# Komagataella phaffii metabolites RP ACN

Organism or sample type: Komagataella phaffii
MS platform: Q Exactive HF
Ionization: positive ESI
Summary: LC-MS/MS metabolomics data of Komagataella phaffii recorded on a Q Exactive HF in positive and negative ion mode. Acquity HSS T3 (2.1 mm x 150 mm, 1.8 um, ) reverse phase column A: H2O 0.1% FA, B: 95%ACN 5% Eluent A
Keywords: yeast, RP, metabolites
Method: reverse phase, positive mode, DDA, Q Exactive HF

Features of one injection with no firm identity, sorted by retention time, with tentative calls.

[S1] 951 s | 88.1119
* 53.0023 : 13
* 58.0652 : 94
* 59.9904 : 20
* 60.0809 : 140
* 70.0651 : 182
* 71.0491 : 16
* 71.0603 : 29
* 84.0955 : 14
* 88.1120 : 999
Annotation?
Ion C5H14N+, likely [M+H]+ of C5H13N; structure open. Likely class: Organonitrogen compounds. Estimated probability 0.86.
Possible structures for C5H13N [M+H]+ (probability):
- N-ethylpropan-1-amine, CCCNCC, p=0.06
- N-ethylpropan-2-amine, CCNC(C)C, p=0.06
- Isoamylamine, CC(C)CCN, p=0.06
- Pentylamine, CCCCCN, p=0.05
- N,N-dimethylpropan-1-amine, CCCN(C)C, p=0.04
- other, p=0.73
Fragment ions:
- 58.0652: C3H8N+ (C2H6 lost)
- 60.0809: C3H10N+ (C2H4 lost)
- 88.1120: precursor

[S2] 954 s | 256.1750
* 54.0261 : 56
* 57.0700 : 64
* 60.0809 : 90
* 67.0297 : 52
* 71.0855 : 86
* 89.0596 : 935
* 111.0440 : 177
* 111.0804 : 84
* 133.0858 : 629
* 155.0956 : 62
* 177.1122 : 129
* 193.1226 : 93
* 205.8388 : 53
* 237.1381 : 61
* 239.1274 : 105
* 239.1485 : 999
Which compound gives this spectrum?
Likely pentaethylene glycol, OCCOCCOCCOCCOCCO or a close isomer (C10H22O6, [M+NH4]+). Likely class: Organooxygen compounds. Estimated probability 0.72.
Possible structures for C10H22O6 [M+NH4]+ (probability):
- pentaethylene glycol, OCCOCCOCCOCCOCCO, p=0.44
- other, p=0.56
Fragment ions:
- 57.0700: C4H9+
- 71.0855: C5H11+
- 89.0596: C4H9O2+
- 111.0440: C6H7O2+
- 111.0804: C7H11O+
- 133.0858: C6H13O3+
- 177.1122: C8H17O4+ (C2H9NO2 lost)
- 239.1485: C10H23O6+ (NH3 lost)

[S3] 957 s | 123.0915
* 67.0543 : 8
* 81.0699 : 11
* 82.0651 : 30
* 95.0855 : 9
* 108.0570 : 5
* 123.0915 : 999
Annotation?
Formula candidates: C7H11N2+, score 0.85. Top candidate: [M+H]+ of C7H10N2. If C7H11N2+: fragment formulas: 82.0651 C5H8N+, 81.0699 C6H9+, 67.0543 C5H7+.

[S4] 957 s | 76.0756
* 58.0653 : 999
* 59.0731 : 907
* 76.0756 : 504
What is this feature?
Likely Trimethylamine N-oxide, C[N+](C)(C)[O-] or a close isomer (C3H9NO, [M+H]+). Likely class: Organonitrogen compounds. Estimated probability 0.83.
Possible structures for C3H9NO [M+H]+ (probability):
- Trimethylamine N-oxide, C[N+](C)(C)[O-], p=0.45
- other, p=0.55
Fragment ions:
- 58.0653: C3H8N+ (H2O lost)
- 76.0756: precursor

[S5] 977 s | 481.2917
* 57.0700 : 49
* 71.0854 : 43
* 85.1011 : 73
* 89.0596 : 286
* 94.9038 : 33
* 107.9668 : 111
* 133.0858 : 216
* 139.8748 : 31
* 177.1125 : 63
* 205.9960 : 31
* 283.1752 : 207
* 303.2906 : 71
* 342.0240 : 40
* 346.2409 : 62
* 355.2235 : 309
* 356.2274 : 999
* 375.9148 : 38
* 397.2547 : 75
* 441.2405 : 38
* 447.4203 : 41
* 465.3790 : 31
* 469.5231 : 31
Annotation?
Small ions: 133.0858 C6H13O3+, 89.0596 C4H9O2+, 85.1011 C6H13+.

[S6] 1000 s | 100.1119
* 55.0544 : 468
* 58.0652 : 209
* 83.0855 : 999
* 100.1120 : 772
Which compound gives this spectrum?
Tentatively Cyclohexylamine, NC1CCCCC1 (C6H13N, [M+H]+). Likely class: Organonitrogen compounds. Estimated probability 0.52.
Possible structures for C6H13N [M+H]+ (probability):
- Cyclohexylamine, NC1CCCCC1, p=0.52
- other, p=0.48
Fragment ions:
- 55.0544: C4H7+ (C2H7N lost)
- 58.0652: C3H8N+ (C3H6 lost)
- 83.0855: C6H11+ (NH3 lost)
- 100.1120: precursor

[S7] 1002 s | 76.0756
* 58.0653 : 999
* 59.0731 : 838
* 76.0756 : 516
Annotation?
Likely Trimethylamine N-oxide, C[N+](C)(C)[O-] or a close isomer (C3H9NO, [M+H]+). Likely class: Organonitrogen compounds. Estimated probability 0.70.
Possible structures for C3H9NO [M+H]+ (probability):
- Trimethylamine N-oxide, C[N+](C)(C)[O-], p=0.38
- other, p=0.62
Fragment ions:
- 58.0653: C3H8N+ (H2O lost)
- 76.0756: precursor

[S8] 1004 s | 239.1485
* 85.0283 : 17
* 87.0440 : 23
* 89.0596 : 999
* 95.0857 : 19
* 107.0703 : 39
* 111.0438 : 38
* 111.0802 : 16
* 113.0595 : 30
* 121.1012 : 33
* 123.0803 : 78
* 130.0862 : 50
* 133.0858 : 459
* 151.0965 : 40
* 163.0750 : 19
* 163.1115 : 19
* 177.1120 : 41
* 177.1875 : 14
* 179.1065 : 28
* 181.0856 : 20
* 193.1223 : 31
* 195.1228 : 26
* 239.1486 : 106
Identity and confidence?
Likely pentaethylene glycol, OCCOCCOCCOCCOCCO or a close isomer (C10H22O6, [M+H]+). Likely class: Organooxygen compounds. Estimated probability 0.80.
Possible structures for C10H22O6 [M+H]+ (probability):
- pentaethylene glycol, OCCOCCOCCOCCOCCO, p=0.47
- other, p=0.53
Fragment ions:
- 89.0596: C4H9O2+
- 123.0803: C8H11O+
- 133.0858: C6H13O3+
- 151.0965: C6H15O4+ (C4H8O2 lost)
- 177.1120: C8H17O4+ (C2H6O2 lost)
- 239.1486: precursor

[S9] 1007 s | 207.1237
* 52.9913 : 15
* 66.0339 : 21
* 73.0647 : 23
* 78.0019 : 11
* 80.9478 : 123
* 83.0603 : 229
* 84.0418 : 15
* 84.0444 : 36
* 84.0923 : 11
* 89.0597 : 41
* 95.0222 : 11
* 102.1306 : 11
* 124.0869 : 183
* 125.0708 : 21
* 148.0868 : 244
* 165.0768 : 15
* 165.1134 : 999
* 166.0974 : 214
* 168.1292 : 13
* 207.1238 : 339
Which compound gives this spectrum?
Ion C10H15N4O+, likely [M+H]+ of C10H14N4O; structure open. Estimated probability 0.80.
Fragment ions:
- 83.0603: C4H7N2+
- 124.0869: C6H10N3+ (C4H5NO lost)
- 148.0868: C8H10N3+ (C2H5NO lost)
- 165.1134: C8H13N4+ (C2H2O lost)
- 166.0974: C8H12N3O+ (C2H3N lost)
- 207.1238: precursor

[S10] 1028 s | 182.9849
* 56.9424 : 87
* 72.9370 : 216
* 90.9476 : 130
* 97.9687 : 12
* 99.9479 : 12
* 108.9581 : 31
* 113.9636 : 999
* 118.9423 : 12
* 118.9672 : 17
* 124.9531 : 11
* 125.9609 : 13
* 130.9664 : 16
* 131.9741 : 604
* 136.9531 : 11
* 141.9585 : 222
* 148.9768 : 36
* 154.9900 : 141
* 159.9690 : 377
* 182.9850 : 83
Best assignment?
Reads as inorganic or metal-containing ion. Estimated probability 0.80.

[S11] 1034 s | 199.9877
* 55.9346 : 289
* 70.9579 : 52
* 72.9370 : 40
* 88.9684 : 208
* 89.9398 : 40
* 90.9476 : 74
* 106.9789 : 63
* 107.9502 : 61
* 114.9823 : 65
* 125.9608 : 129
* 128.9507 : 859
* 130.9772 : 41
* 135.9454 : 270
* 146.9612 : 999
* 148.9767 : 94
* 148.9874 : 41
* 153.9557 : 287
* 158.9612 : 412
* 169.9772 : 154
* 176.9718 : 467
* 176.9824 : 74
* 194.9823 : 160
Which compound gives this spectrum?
Reads as inorganic or metal-containing ion. Estimated probability 0.80.

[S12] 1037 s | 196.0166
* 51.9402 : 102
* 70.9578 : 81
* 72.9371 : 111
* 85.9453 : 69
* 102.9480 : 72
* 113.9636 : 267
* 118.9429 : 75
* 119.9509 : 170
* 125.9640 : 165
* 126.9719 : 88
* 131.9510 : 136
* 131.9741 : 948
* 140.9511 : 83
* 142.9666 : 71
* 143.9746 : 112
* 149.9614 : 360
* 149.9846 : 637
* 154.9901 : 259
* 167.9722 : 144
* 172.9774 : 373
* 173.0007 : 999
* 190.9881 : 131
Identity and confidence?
Reads as inorganic or metal-containing ion. Estimated probability 0.80.

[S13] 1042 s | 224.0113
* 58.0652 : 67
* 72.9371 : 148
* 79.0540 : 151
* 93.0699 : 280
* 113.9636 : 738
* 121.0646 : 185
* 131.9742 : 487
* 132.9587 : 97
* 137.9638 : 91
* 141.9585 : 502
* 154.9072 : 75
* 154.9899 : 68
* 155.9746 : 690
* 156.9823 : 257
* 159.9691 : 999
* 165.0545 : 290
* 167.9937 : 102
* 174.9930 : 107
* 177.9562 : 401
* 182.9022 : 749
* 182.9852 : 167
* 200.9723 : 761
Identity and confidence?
Reads as inorganic or metal-containing ion. Estimated probability 0.80.

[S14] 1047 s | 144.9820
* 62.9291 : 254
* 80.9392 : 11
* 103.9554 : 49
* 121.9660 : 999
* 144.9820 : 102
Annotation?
Reads as inorganic or metal-containing ion. Estimated probability 0.80.
